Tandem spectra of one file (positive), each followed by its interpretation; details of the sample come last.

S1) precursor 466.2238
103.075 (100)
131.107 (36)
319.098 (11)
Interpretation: Candidate ion formulas, none certain: C22H37NNaO6S+ 0.10. Fragments with one fitting formula: 131.107 C7H15O2+, 103.075 C5H11O2+. Retention 8.8 min.

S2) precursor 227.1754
90.977 (6)
100.112 (100) <C6H14N+>
209.166 (31)
227.176 (51) <C12H23N2O2+ precursor>
Interpretation: Tentatively 1,8-diazacyclotetradecane-2,7-dione, O=C1CCCCC(=O)NCCCCCCN1 (C12H22N2O2, [M+H]+). (p = 0.63). Retention 8.1 min.
Chance of each structure for C12H22N2O2 [M+H]+: 1,8-diazacyclotetradecane-2,7-dione, O=C1CCCCC(=O)NCCCCCCN1 0.63 | not listed 0.37

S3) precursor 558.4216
99.081 (4) <C6H11O+>
115.076 (11) <C6H11O2+>
117.091 (100) <C6H13O2+>
175.133 (44) <C9H19O3+>
233.175 (15) <C12H25O4+>
Interpretation: Tentatively PPG (9), CC(O)COC(C)COC(C)COC(C)COC(C)COC(C)COC(C)COC(C)COC(C)CO (C27H56O10, [M+NH4]+). Class: Organooxygen compounds. (p = 0.67). Retention 8.5 min.
Chance of each structure for C27H56O10 [M+NH4]+: PPG (9), CC(O)COC(C)COC(C)COC(C)COC(C)COC(C)COC(C)COC(C)COC(C)CO 0.67 | not listed 0.33

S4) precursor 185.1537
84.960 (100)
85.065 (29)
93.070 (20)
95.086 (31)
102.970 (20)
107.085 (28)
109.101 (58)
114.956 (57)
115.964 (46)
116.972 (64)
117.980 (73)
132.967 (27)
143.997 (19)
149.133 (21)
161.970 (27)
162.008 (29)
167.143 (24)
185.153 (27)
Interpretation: Likely formula C11H20O2 ([M+H]+, ion C11H21O2+). Much of the strong signal is not assigned to this ion. Retention 7.9 min.

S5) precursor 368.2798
81.070 (21) <C6H9+>
95.086 (21) <C7H11+>
101.060 (28) <C5H9O2+>
107.085 (20) <C8H11+>
133.101 (17) <C10H13+>
173.097 (22) <C12H13O+>
227.181 (22)
269.190 (18) <C19H25O+ loss of C2H13NO3>
287.168 (21)
287.201 (100) <C19H27O2+ loss of C2H11NO2>
305.177 (23)
305.212 (44) <C19H29O3+ loss of C2H9NO>
315.195 (31)
319.155 (35)
333.170 (40)
333.206 (25)
350.246 (20) <C21H34O4+•>
351.180 (41)
Interpretation: Likely formula C21H34O4 ([M+NH4]+, ion C21H38NO4+). (p = 0.88). Retention 8.5 min.

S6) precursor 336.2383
95.086 (5) <C7H11+>
97.101 (4) <C7H13+>
99.044 (5) <C5H7O2+>
101.060 (11) <C5H9O2+>
103.076 (6) <C5H11O2+>
125.096 (7) <C8H13O+>
129.055 (10) <C6H9O3+>
131.107 (9) <C7H15O2+>
135.117 (8) <C10H15+>
171.101 (5) <C9H15O3+>
189.112 (5) <C9H17O4+>
225.148 (8) <C13H21O3+>
229.144 (56)
243.159 (100) <C13H23O4+ loss of C3H11NO2>
301.202 (47) <C16H29O5+ loss of H2O + NH3>
318.220 (5)
319.189 (9)
Interpretation: Likely formula C16H30O6 ([M+NH4]+, ion C16H34NO6+). (p = 0.89). Retention 8.8 min.

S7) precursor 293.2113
81.070 (9) <C6H9+>
95.086 (11) <C7H11+>
109.101 (12) <C8H13+>
119.086 (9) <C9H11+>
131.086 (39) <C10H11+>
145.101 (10) <C11H13+>
149.024 (100)
173.132 (9) <C13H17+>
203.107 (22)
215.180 (12) <C16H23+ loss of C2H6O3>
217.159 (63) <C15H21O+ loss of C3H8O2>
229.195 (10) <C17H25+ loss of CH2O2 + H2O>
251.143 (66)
257.190 (79) <C18H25O+ loss of 2 H2O>
275.143 (11)
275.201 (25) <C18H27O2+ loss of H2O>
276.204 (15)
293.215 (29) <C18H29O3+ precursor>
Interpretation: Likely formula C18H28O3 ([M+H]+, ion C18H29O3+). (p = 0.86). Retention 9.9 min.

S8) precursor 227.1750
83.086 (4) <C6H11+>
90.977 (7)
100.112 (100) <C6H14N+>
134.105 (4)
149.096 (5) <C10H13O+ loss of C2H10N2O>
174.136 (19)
192.147 (15)
209.166 (30) <C12H21N2O+ loss of H2O>
210.157 (9)
227.176 (45) <C12H23N2O2+ precursor>
Interpretation: Tentatively 1,8-diazacyclotetradecane-2,7-dione, O=C1CCCCC(=O)NCCCCCCN1 (C12H22N2O2, [M+H]+). (p = 0.61). Retention 8.0 min.
Chance of each structure for C12H22N2O2 [M+H]+: 1,8-diazacyclotetradecane-2,7-dione, O=C1CCCCC(=O)NCCCCCCN1 0.61 | not listed 0.39

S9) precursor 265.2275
81.070 (9) <C6H9+>
95.086 (7) <C7H11+>
107.086 (7) <C8H11+>
109.065 (8) <C7H9O+>
119.049 (24) <C8H7O+>
121.101 (7) <C9H13+>
123.081 (8) <C8H11O+>
133.101 (7) <C10H13+>
145.101 (10) <C11H13+>
149.096 (7) <C10H13O+>
187.111 (8)
191.107 (13)
192.138 (100) <C12H18NO+ loss of C4H11N>
205.123 (9)
205.159 (7) <C14H21O+ loss of C2H8N2>
247.133 (13)
247.170 (21)
248.141 (16)
Interpretation: Ion formula probably C16H29N2O+. The call may need more than this one scan. (p = 0.64). Retention 8.2 min.

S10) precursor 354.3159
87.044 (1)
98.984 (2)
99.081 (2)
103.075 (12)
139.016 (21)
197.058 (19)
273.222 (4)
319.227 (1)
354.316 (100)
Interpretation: Fragments with one fitting formula: 103.075 C5H11O2+, 99.081 C6H11O+. Retention 9.9 min.

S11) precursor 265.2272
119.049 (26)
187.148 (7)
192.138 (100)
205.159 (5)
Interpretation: Candidate ion formulas, none certain: C16H29N2O+ 0.41. Retention 8.0 min.

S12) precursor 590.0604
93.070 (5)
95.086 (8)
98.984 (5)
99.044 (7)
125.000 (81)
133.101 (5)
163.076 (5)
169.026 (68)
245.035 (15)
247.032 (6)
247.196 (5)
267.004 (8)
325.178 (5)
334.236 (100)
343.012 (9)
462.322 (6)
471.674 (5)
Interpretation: Fragments with one fitting formula: 133.101 C10H13+, 99.044 C5H7O2+, 95.086 C7H11+, 93.070 C7H9+. Retention 10.0 min.

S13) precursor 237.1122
105.034 (100) <C7H5O+>
115.076 (6) <C6H11O2+>
119.049 (33) <C8H7O+>
163.076 (70) <C10H11O2+ loss of C3H6O2>
192.138 (95)
Interpretation: Ion formula probably C13H17O4+. (p = 0.62). Retention 7.9 min.

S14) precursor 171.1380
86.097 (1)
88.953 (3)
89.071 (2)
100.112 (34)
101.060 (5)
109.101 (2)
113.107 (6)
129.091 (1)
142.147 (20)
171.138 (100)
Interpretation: Likely formula C10H18O2 ([M+H]+, ion C10H19O2+). Retention 8.7 min.

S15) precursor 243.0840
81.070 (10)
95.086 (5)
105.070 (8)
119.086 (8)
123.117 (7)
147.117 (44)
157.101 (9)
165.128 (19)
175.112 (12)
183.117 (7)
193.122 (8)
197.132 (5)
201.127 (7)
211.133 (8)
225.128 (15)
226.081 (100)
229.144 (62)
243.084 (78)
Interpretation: Ion formula probably C15H15OS+. A better scan would help confirm this. Retention 9.1 min.

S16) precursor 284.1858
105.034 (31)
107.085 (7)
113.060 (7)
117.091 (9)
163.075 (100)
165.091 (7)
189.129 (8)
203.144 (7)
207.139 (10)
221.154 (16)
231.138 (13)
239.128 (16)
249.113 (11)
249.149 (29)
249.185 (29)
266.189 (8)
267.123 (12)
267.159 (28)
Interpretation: Likely formula C15H22O4 ([M+NH4]+, ion C15H26NO4+). Retention 7.8 min.

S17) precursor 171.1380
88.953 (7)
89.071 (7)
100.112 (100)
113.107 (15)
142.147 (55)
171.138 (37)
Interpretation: Likely formula C10H18O2 ([M+H]+, ion C10H19O2+). Much of the strong signal is not assigned to this ion. Retention 8.9 min.

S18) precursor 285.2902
81.070 (13) <C6H9+>
95.086 (4) <C7H11+>
97.065 (4) <C6H9O+>
103.075 (5)
105.070 (4) <C8H9+>
107.086 (4) <C8H11+>
121.101 (5) <C9H13+>
147.117 (9) <C11H15+>
148.112 (7)
165.127 (4)
176.107 (9)
208.134 (12)
209.154 (8)
236.128 (11)
240.232 (100) <C15H30NO+ loss of C2H7N>
285.291 (56) <C17H37N2O+ precursor>
Interpretation: [M+H]+ of C17H36N2O; probably N-[3-(Dimethylamino)propyl]dodecanamide, CCCCCCCCCCCC(=O)NCCCN(C)C or a near isomer. (p = 0.79). Retention 8.6 min.
Chance of each structure for C17H36N2O [M+H]+: N-[3-(Dimethylamino)propyl]dodecanamide, CCCCCCCCCCCC(=O)NCCCN(C)C 0.28 | not listed 0.72

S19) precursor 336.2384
85.029 (9) <C4H5O2+>
95.086 (8) <C7H11+>
99.044 (10) <C5H7O2+>
101.060 (12) <C5H9O2+>
111.117 (88) <C8H15+>
129.055 (11) <C6H9O3+>
129.127 (100) <C8H17O+>
155.142 (9) <C10H19O+>
171.101 (11) <C9H15O3+>
185.081 (10)
207.102 (9)
215.164 (39) <C12H23O3+>
259.110 (10)
273.150 (8)
273.185 (9)
301.179 (13)
319.156 (9)
319.190 (10)
Interpretation: Likely formula C16H30O6 ([M+NH4]+, ion C16H34NO6+). (p = 0.87). Retention 8.4 min.

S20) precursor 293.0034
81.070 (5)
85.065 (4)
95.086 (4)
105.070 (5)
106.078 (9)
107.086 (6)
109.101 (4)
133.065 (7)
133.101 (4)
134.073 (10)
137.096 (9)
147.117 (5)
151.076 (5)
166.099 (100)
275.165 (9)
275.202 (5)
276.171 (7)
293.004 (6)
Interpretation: Unassigned. Retention 8.5 min.

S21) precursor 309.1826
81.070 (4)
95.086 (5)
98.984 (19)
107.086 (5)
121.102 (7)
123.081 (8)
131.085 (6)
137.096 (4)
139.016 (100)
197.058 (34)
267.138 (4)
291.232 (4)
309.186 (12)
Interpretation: Candidate ion formulas, none certain: C14H30O5P+ 0.50. Fragments with one fitting formula: 131.085 C10H11+, 123.081 C8H11O+, 121.102 C9H13+. Retention 10.0 min.

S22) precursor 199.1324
81.070 (10) <C6H9+>
91.054 (7) <C7H7+>
93.070 (8) <C7H9+>
95.086 (7) <C7H11+>
107.086 (13) <C8H11+ loss of C3H8O3>
109.101 (27) <C8H13+ loss of C3H6O3>
119.086 (7) <C9H11+ loss of C2H8O3>
121.102 (13) <C9H13+ loss of C2H6O3>
125.002 (8)
125.096 (10) <C8H13O+ loss of C3H6O2>
139.112 (6) <C9H15O+ loss of C2H4O2>
141.139 (15)
143.086 (22)
157.101 (46)
170.178 (23)
171.117 (8)
181.123 (6) <C11H17O2+ loss of H2O>
199.133 (100) <C11H19O3+ precursor>
Interpretation: Ion formula C11H19O3+; adduct and structure open. (p = 1.00). Retention 8.1 min.

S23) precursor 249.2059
93.070 (29) <C7H9+>
101.096 (31) <C6H13O+>
107.086 (51) <C8H11+>
111.044 (27)
115.075 (28) <C6H11O2+>
115.112 (21) <C7H15O+>
117.091 (100) <C6H13O2+>
119.085 (17) <C9H11+>
121.101 (17) <C9H13+>
122.109 (61)
161.081 (16)
173.096 (71)
173.154 (31) <C10H21O2+ loss of C3H8O2>
189.091 (21)
189.127 (28)
203.143 (16)
213.127 (27)
231.138 (42)
Interpretation: Likely formula C13H28O4 ([M+H]+, ion C13H29O4+). (p = 0.73). Retention 8.1 min.

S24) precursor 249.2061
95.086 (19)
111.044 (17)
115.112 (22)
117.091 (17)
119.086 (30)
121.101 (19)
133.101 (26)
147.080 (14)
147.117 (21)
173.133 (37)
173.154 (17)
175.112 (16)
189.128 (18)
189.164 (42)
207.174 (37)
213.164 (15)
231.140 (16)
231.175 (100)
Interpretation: Ion formula probably C13H29O4+. A better scan would help confirm this. Retention 8.3 min.

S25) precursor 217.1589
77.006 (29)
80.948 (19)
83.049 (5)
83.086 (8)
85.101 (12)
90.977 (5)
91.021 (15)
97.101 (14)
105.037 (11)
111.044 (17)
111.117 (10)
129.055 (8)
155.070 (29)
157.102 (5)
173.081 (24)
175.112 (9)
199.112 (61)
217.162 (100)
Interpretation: Mass differences fit C3H6 to 175.112. Fragments with one fitting formula: 157.102 C12H13+, 111.117 C8H15+, 97.101 C7H13+, 85.101 C6H13+, 83.086 C6H11+, 83.049 C5H7O+. Retention 8.9 min.

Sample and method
Source given for the study: environmental samples
Acquired on: Q Exactive
Setting: coral reef
Material: reef water dissolved organic matter
Project: Moorea2021 Diel PearlJam Recharge
